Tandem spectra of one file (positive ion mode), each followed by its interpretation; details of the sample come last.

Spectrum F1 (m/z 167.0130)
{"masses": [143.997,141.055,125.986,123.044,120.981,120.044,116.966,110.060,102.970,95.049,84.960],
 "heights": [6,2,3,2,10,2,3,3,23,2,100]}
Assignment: Reads as inorganic or metal-containing ion. RT = 1.7 min

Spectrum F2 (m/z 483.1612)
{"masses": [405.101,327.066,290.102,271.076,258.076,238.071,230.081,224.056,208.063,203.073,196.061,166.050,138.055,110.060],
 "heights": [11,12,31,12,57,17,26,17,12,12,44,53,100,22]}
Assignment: Fragment formulas: 258.076 C14H12NO4+, 166.050 C8H8NO3+, 138.055 C7H8NO2+. Tentative composition C21H27N2O11+. RT = 1.7 min

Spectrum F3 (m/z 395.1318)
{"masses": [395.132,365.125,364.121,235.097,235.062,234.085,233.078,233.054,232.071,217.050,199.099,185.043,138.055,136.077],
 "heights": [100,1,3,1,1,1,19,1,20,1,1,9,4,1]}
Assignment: Peaks explained: 235.097 C13H15O4+, 233.078 C11H14NaO4+, 185.043 C6H10NaO5+. [M+Na]+ of C17H24O9; a weak lead is Syringin, COc1cc(C=CCO)cc(OC)c1OC1OC(CO)C(O)C(O)C1O or something close to it. RT = 1.7 min.
Chance of each structure for C17H24O9 [M+Na]+: 0.66 Syringin, COc1cc(C=CCO)cc(OC)c1OC1OC(CO)C(O)C(O)C1O; 0.03 C=CC(O)c1cc(OC)c(OC2OC(CO)C(O)C(O)C2O)c(OC)c1; 0.31 none of these

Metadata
Organism: Zea mays
Acquired on: Q-Exactive
Preparation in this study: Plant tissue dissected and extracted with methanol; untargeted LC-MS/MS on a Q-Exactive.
Material: corn plant tissue
Extract: methanol
Treatment: untreated control
Study: Corn-Bacillus Interaction V
